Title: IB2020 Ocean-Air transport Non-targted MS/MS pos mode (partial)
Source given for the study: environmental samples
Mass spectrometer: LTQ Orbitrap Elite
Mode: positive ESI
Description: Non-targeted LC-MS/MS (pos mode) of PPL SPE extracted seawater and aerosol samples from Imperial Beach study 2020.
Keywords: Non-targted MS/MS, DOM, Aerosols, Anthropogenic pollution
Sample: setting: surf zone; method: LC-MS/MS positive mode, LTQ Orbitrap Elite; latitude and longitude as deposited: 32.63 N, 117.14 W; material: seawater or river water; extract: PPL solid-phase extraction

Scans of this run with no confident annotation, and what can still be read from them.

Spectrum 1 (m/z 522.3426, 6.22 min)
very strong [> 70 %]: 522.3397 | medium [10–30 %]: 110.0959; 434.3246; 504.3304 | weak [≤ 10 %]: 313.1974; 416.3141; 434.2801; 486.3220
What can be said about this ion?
Tentative composition C29H48NO7+.
Peaks: 522.3397 C29H48NO7+ precursor; 504.3304 C29H46NO6+ (H2O lost); 434.3246 C26H44NO4+ (C3H4O3 lost); 416.3141 C26H42NO3+; 110.0959 C7H12N+

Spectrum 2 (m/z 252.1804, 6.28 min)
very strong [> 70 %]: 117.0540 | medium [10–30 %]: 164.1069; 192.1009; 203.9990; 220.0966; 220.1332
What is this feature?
Tentative composition C11H26NO5+.
Chance of each structure for C11H22O5 [M+NH4]+: methyl 2-[2-(2-butoxyethoxy)ethoxy]acetate, CCCCOCCOCCOCC(=O)OC, p=0.34; something else, p=0.66
Peaks: 164.1069 C10H14NO+ (CH12O4 lost); 117.0540 C5H9O3+

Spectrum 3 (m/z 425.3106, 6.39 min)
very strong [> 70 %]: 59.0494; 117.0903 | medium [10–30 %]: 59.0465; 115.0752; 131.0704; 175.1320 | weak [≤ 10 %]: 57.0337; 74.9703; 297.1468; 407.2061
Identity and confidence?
Tentatively PPG (7), CC(O)COC(C)COC(C)COC(C)COC(C)COC(C)COC(C)CO (C21H44O8, [M+H]+). Likely class: Organooxygen compounds.
Chance of each structure for C21H44O8 [M+H]+: PPG (7), CC(O)COC(C)COC(C)COC(C)COC(C)COC(C)COC(C)CO, p=0.67; something else, p=0.33
Peaks: 175.1320 C9H19O3+; 131.0704 C6H11O3+; 117.0903 C6H13O2+; 115.0752 C6H11O2+; 59.0494 C3H7O+; 57.0337 C3H5O+

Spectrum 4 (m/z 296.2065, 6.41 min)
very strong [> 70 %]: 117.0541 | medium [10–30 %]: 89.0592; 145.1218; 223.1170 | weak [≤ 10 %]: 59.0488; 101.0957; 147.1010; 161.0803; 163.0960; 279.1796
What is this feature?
Tentatively methyl 2-[2-[2-(2-butoxyethoxy)ethoxy]ethoxy]acetate, CCCCOCCOCCOCCOCC(=O)OC (C13H26O6, [M+NH4]+).
Chance of each structure for C13H26O6 [M+NH4]+: methyl 2-[2-[2-(2-butoxyethoxy)ethoxy]ethoxy]acetate, CCCCOCCOCCOCCOCC(=O)OC, p=0.66; something else, p=0.34
Peaks: 223.1170 C9H19O6+ (C4H11N lost); 163.0960 C7H15O4+; 145.1218 C8H17O2+; 117.0541 C5H9O3+; 89.0592 C4H9O2+

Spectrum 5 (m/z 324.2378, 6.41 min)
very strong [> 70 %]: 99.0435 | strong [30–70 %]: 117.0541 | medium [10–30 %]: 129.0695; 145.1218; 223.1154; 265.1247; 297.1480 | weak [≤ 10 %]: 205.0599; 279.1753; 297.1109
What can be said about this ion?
Tentative composition C15H34NO6+.
Peaks: 145.1218 C8H17O2+; 129.0695 C10H9+; 117.0541 C5H9O3+; 99.0435 C5H7O2+

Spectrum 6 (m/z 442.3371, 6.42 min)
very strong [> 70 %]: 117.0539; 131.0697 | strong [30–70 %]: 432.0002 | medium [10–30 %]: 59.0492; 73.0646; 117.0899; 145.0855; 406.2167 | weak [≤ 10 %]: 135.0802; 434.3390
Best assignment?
Tentatively PPG (7), CC(O)COC(C)COC(C)COC(C)COC(C)COC(C)COC(C)CO (C21H44O8, [M+NH4]+). This scan alone may not settle the call.
Chance of each structure for C21H44O8 [M+NH4]+: PPG (7), CC(O)COC(C)COC(C)COC(C)COC(C)COC(C)COC(C)CO, p=0.60; something else, p=0.40
Peaks: 145.0855 C7H13O3+; 135.0802 C9H11O+; 131.0697 C6H11O3+; 117.0899 C6H13O2+; 117.0539 C5H9O3+; 73.0646 C4H9O+; 59.0492 C3H7O+

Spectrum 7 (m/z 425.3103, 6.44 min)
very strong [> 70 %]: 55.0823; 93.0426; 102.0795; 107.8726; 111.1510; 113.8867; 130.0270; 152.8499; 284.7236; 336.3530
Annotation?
Tentative composition C21H45O8+. This scan alone may not settle the call.

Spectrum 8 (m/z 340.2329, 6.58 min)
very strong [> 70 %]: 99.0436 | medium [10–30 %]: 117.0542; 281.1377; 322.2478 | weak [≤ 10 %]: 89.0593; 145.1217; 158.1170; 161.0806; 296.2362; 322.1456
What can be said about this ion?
Tentatively CCCCOCCOCCOCCOCCOCC(=O)OC (C15H30O7, [M+NH4]+). This scan alone may not settle the call.
Chance of each structure for C15H30O7 [M+NH4]+: CCCCOCCOCCOCCOCCOCC(=O)OC, p=0.69; something else, p=0.31
Peaks: 145.1217 C8H17O2+; 117.0542 C5H9O3+; 99.0436 C5H7O2+; 89.0593 C4H9O2+
